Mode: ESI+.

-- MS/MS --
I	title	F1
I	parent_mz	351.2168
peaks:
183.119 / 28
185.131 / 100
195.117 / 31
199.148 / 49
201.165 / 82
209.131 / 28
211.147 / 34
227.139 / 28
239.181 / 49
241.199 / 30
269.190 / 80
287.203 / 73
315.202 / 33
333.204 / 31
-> The ion is C20H31O5+. RT = 271 s

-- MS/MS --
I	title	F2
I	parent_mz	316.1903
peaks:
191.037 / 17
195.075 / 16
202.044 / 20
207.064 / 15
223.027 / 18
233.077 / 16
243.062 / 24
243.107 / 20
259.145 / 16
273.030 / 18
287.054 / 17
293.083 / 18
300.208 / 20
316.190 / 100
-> Tentative composition C19H26NO3+. This ion alone may not settle the call. Some main peaks are unassigned, so the spectrum may be mixed. RT = 188 s

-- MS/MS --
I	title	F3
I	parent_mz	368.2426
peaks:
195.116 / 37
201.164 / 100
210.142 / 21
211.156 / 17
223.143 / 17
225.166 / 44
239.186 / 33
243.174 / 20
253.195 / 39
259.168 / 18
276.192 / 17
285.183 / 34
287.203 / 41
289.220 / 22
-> Tentative composition C20H34NO5+. RT = 275 s

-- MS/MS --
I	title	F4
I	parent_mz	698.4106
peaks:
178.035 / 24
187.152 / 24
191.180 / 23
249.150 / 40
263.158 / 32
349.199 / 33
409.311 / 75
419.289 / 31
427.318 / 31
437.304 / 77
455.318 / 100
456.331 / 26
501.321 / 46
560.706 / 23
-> Tentative composition C36H60NO12+. RT = 282 s

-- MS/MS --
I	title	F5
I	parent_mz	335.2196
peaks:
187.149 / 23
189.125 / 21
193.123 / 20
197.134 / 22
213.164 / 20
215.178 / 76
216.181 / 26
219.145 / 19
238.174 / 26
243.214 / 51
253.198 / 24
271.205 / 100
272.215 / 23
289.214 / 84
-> The ion is C20H31O4+. A better scan would help confirm this. RT = 329 s

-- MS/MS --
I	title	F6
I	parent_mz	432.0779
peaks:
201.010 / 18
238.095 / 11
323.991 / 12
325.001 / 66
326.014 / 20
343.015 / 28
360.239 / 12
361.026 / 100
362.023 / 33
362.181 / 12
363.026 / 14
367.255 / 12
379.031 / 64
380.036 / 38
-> Ranked ion formulas (unconfirmed): C20H19ClN3O4S+ 0.09. RT = 341 s

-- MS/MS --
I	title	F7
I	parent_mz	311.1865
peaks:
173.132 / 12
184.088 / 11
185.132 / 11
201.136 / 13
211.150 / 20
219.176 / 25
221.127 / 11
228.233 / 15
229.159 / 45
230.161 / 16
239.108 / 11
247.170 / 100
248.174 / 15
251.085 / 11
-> Tentative composition C17H27O5+. This ion alone may not settle the call. RT = 259 s

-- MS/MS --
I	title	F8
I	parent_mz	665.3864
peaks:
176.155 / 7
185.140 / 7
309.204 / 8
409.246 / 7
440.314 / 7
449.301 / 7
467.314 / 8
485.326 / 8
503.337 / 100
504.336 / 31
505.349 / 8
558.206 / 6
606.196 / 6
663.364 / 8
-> Tentative composition C36H57O11+. A better scan would help confirm this. RT = 241 s.
Possible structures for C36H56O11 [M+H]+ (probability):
- CC1CCC2(C(=O)OC3OC(CO)C(O)C(O)C3O)CCC3(C)C(=CCC4C5(C)CC(O)C(O)C(C)(C=O)C5CCC43C)C2C1(C)O (15%)
- CC1(C)CCC2(C(=O)OC3OC(CO)C(O)C(O)C3O)CCC3(C)C(=CC(=O)C4C5(C)CC(O)C(O)C(C)(C)C5CCC43C)C2C1O (3%)
- CC1(C)CCC2(C(=O)OC3OC(CO)C(O)C(O)C3O)CCC3(C)C(=CCC4C5(C)CC(O)C(O)C(C)(C=O)C5CCC43C)C2C1O (3%)
- not listed (79%)

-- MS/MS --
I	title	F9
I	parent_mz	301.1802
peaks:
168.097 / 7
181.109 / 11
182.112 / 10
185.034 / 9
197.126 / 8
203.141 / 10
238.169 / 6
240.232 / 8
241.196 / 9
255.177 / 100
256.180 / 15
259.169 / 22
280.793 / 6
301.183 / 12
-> The ion is C19H25O3+. A better scan would help confirm this. RT = 340 s

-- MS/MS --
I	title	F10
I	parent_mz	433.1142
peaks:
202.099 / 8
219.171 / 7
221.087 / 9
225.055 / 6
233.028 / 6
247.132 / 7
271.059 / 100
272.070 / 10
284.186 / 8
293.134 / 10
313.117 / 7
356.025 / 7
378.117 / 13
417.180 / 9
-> Tentative composition C21H21O10+. RT = 212 s

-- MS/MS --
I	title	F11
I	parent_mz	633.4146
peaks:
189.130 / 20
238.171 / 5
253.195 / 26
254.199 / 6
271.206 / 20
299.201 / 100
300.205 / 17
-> Tentative composition C40H57O6+. This ion alone may not settle the call. RT = 332 s

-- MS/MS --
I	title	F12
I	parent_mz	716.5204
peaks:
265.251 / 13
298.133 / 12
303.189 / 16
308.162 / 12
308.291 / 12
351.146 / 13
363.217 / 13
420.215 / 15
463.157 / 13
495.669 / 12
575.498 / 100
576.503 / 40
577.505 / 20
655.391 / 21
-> The ion is C39H75NO8P+. RT = 309 s

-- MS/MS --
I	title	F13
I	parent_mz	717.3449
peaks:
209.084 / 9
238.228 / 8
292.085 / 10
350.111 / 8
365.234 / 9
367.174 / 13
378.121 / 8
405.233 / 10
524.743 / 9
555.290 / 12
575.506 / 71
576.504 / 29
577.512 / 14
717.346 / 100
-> Tentative composition C36H54NaO13+. RT = 261 s

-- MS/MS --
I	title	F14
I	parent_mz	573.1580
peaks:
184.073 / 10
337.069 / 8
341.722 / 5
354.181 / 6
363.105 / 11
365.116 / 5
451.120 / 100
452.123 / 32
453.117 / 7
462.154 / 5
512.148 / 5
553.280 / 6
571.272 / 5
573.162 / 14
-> Tentative composition C26H30NaO13+. RT = 241 s

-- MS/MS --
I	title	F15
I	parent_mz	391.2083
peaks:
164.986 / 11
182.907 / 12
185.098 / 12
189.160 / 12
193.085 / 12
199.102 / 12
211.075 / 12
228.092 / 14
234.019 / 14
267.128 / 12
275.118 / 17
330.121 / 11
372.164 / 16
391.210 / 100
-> Tentative composition C20H32NaO6+. A better scan would help confirm this. RT = 272 s

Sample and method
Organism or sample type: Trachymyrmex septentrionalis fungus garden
Instrument: maXis
This injection: extract: dichloromethane/methanol; method: C18 reversed phase, ESI, maXis Q-TOF; material: fungus garden
Data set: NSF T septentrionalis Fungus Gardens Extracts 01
